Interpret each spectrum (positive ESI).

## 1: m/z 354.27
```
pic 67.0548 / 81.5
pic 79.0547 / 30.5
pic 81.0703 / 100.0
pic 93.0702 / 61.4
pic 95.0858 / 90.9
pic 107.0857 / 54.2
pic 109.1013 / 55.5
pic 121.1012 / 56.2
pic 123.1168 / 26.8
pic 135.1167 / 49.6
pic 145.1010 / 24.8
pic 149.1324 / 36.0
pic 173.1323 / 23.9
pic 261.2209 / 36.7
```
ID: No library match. Formula: undetermined. By mass alone: 149.1324 C11H17+, 145.1010 C11H13+, 123.1168 C9H15+, 109.1013 C8H13+, 107.0857 C8H11+, 95.0858 C7H11+, 93.0702 C7H9+, 81.0703 C6H9+, 79.0547 C6H7+, 67.0548 C5H7+. RT 5.2 min.

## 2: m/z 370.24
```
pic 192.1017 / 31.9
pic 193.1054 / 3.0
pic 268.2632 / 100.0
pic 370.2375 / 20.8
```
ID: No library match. Formula: undetermined. RT 5.1 min.

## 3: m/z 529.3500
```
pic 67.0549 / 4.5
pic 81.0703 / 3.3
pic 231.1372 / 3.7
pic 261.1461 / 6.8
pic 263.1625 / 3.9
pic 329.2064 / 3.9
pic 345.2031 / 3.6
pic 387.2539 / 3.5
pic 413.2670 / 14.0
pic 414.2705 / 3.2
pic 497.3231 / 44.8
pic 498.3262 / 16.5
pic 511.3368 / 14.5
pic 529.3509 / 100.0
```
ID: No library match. Formula: undetermined. By mass alone: 81.0703 C6H9+, 67.0549 C5H7+. RT 5.1 min.

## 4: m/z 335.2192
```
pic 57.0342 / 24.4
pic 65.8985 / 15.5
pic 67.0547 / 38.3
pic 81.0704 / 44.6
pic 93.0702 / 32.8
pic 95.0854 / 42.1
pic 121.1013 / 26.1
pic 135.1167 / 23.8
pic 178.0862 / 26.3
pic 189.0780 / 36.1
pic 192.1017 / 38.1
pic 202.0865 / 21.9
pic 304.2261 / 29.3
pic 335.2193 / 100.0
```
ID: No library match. Formula: undetermined. By mass alone: 95.0854 C7H11+, 93.0702 C7H9+, 81.0704 C6H9+, 67.0547 C5H7+, 57.0342 C3H5O+. RT 5.1 min.

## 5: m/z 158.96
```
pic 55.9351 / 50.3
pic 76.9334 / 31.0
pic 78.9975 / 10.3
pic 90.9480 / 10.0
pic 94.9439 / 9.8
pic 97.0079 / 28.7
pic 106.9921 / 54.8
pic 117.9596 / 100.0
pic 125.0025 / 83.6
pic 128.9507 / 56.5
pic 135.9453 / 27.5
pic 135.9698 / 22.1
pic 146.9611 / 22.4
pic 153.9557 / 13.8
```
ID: Likely calcium adduct ion: CaC4H2NO2Na+. RT 5.1 min.

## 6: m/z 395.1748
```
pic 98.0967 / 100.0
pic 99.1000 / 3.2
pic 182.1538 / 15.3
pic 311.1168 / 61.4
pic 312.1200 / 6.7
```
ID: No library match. Formula: undetermined. By mass alone: 98.0967 C6H12N+. RT 5.2 min.

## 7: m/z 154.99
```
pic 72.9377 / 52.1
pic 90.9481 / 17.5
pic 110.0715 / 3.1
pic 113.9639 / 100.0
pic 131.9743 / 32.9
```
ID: Reads as inorganic or metal-containing ion. RT 5.3 min.

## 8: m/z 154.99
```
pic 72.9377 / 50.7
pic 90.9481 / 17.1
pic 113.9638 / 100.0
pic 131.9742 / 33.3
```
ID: Reads as inorganic or metal-containing ion. RT 5.1 min.

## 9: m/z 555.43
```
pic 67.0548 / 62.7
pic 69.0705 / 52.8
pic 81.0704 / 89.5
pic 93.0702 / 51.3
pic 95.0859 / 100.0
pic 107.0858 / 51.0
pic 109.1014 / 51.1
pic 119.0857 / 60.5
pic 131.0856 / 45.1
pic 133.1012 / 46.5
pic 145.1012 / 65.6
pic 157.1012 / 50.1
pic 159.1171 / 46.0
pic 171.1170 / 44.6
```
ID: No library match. Formula: undetermined. By mass alone: 171.1170 C13H15+, 159.1171 C12H15+, 157.1012 C12H13+, 145.1012 C11H13+, 131.0856 C10H11+, 119.0857 C9H11+, 109.1014 C8H13+, 107.0858 C8H11+, 95.0859 C7H11+, 93.0702 C7H9+, 81.0704 C6H9+, 69.0705 C5H9+, 67.0548 C5H7+. RT 5.3 min.

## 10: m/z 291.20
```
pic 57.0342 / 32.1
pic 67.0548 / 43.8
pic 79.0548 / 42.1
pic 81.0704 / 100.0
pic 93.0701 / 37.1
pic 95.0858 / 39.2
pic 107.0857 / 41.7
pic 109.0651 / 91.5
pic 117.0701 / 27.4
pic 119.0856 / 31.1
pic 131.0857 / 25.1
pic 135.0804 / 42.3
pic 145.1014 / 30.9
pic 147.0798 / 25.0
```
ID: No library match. Formula: undetermined. By mass alone: 81.0704 C6H9+, 79.0548 C6H7+, 67.0548 C5H7+, 57.0342 C3H5O+. RT 5.3 min.

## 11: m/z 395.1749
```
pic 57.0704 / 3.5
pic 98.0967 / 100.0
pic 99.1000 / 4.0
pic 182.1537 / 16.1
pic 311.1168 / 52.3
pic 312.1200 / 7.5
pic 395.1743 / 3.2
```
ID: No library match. Formula: undetermined. By mass alone: 98.0967 C6H12N+. RT 5.1 min.

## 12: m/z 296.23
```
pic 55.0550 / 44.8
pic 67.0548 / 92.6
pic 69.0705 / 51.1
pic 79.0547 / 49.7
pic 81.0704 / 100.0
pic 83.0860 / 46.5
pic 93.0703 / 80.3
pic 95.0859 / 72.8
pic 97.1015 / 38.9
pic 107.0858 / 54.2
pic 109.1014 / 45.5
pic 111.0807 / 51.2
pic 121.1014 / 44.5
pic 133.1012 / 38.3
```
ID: A weak lead: FA 18:3;O, C18H30O3, [M+H]+. What was isolated is the M+1 isotope of that ion. RT 5.0 min.

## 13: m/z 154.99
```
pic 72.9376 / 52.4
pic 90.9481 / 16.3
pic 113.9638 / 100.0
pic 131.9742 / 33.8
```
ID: Reads as inorganic or metal-containing ion. RT 5.2 min.

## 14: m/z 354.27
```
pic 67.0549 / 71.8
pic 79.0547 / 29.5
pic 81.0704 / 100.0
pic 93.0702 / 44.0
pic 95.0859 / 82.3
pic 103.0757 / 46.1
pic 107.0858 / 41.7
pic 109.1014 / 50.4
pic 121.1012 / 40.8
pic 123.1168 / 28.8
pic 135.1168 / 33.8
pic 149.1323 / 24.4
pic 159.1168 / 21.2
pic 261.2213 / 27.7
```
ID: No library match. Formula: undetermined. By mass alone: 149.1323 C11H17+, 123.1168 C9H15+, 109.1014 C8H13+, 107.0858 C8H11+, 103.0757 C5H11O2+, 95.0859 C7H11+, 93.0702 C7H9+, 81.0704 C6H9+, 79.0547 C6H7+, 67.0549 C5H7+. RT 5.1 min.

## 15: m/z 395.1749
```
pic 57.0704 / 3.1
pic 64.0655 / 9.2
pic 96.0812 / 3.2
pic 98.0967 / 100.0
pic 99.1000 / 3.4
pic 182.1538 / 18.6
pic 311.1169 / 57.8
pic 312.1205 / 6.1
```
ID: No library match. Formula: undetermined. By mass alone: 98.0967 C6H12N+. RT 5.1 min.

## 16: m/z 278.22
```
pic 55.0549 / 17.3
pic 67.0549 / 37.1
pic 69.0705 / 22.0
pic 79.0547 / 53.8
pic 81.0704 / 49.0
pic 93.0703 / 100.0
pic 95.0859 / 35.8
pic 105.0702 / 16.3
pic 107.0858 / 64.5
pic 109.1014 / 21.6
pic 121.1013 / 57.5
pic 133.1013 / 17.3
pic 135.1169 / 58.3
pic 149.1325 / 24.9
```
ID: Best ion formula, uncertain: C18H29O2+. What was isolated is the M+1 isotope of that ion. RT 5.0 min.

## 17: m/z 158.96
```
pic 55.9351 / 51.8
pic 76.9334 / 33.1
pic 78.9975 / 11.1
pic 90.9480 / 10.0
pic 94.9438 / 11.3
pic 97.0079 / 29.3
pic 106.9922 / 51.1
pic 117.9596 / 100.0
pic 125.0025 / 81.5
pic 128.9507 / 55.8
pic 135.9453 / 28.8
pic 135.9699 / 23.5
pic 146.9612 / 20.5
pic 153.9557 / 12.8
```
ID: Likely calcium adduct ion: CaC4H2NO2Na+. RT 5.2 min.

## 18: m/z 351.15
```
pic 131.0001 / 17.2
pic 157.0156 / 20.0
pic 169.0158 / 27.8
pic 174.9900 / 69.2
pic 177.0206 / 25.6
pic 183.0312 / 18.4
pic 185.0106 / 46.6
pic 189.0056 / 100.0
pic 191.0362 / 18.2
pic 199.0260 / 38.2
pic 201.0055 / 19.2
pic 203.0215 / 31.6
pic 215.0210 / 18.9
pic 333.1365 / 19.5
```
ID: Likely nickel adduct ion: NiC15H33O3S+. RT 5.3 min.

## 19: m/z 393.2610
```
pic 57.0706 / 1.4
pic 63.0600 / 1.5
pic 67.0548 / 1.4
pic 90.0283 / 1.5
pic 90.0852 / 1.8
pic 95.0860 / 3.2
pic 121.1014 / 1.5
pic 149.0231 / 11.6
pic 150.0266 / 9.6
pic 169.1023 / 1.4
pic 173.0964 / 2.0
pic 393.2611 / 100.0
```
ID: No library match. Formula: undetermined. By mass alone: 95.0860 C7H11+, 67.0548 C5H7+, 57.0706 C4H9+. RT 5.3 min.

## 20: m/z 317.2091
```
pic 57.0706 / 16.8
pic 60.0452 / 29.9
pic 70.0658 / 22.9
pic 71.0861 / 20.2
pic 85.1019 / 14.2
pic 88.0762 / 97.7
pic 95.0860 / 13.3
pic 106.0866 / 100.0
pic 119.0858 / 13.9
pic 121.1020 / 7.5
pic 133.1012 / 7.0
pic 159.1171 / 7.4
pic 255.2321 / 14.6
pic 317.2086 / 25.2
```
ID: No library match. Formula: undetermined. By mass alone: 119.0858 C9H11+, 106.0866 C4H12NO2+, 95.0860 C7H11+, 88.0762 C4H10NO+, 85.1019 C6H13+, 71.0861 C5H11+, 70.0658 C4H8N+, 57.0706 C4H9+. RT 5.3 min.

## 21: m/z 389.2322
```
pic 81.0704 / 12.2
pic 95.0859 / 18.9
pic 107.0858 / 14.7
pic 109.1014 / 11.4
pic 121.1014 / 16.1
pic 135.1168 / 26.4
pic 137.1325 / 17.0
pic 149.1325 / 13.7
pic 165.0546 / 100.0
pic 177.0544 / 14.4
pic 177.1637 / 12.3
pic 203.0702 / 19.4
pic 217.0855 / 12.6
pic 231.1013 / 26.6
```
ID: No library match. Formula: undetermined. By mass alone: 149.1325 C11H17+, 137.1325 C10H17+, 109.1014 C8H13+, 107.0858 C8H11+, 95.0859 C7H11+, 81.0704 C6H9+. RT 5.3 min.

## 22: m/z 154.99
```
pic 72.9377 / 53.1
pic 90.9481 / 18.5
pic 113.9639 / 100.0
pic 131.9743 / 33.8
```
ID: Reads as inorganic or metal-containing ion. RT 5.2 min.

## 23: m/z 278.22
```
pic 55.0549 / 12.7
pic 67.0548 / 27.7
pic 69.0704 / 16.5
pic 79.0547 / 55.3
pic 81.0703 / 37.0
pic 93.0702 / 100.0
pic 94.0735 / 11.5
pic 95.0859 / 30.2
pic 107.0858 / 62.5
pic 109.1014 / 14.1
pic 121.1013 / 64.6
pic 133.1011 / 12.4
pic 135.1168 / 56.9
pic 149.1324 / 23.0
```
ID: Best ion formula, uncertain: C18H29O2+. What was isolated is the M+1 isotope of that ion. RT 5.3 min.

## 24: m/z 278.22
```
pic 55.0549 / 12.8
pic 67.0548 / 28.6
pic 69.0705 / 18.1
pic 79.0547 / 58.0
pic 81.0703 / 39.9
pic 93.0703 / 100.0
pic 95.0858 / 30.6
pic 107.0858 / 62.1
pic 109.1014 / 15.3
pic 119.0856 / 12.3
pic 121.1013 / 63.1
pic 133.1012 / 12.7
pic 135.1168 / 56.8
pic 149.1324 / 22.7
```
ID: Best ion formula, uncertain: C18H29O2+. What was isolated is the M+1 isotope of that ion. RT 5.1 min.

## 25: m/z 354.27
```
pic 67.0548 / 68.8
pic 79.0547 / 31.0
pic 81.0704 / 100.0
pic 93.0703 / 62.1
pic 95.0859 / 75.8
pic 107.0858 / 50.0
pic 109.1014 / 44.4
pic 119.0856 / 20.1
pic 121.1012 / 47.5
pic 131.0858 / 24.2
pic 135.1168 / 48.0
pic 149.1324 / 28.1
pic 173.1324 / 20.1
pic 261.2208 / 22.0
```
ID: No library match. Formula: undetermined. By mass alone: 149.1324 C11H17+, 131.0858 C10H11+, 119.0856 C9H11+, 109.1014 C8H13+, 107.0858 C8H11+, 95.0859 C7H11+, 93.0703 C7H9+, 81.0704 C6H9+, 79.0547 C6H7+, 67.0548 C5H7+. RT 5.3 min.

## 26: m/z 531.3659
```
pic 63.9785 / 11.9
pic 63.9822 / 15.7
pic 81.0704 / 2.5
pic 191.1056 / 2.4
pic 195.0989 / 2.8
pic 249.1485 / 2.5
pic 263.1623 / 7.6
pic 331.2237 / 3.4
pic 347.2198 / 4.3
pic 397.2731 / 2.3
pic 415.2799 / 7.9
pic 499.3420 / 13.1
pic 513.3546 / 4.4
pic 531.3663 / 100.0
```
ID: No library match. Formula: undetermined. By mass alone: 81.0704 C6H9+. RT 5.2 min.

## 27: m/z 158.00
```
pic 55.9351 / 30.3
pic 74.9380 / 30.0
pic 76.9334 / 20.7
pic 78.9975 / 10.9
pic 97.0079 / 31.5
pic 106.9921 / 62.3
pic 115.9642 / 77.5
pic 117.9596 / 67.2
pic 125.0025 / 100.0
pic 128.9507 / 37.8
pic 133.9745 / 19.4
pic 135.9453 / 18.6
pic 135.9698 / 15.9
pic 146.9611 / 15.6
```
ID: Reads as inorganic or metal-containing ion. A better scan would help confirm this. RT 5.2 min.

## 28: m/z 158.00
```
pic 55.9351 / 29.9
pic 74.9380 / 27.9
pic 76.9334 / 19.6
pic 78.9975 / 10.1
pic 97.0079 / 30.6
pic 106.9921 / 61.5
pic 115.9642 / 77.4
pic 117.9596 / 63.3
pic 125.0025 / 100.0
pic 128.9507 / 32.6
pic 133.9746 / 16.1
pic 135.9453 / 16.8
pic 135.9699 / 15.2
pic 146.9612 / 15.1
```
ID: Reads as inorganic or metal-containing ion. A better scan would help confirm this. RT 5.1 min.

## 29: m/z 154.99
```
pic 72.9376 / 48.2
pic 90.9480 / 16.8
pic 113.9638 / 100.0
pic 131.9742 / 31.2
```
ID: Reads as inorganic or metal-containing ion. RT 5.1 min.

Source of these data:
Sample origin: Euphorbiaceae
Mass spectrometer: Q-Exactive Plus
Study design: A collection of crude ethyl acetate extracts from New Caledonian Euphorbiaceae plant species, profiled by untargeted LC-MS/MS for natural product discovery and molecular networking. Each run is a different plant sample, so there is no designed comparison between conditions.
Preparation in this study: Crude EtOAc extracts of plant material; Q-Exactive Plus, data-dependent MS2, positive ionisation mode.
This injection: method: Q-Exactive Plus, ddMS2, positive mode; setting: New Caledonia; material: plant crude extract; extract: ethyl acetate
Project: New Caledonian Euphorbiaceae part1
Tags: euphorbiaceae, new-caledonia
Accession: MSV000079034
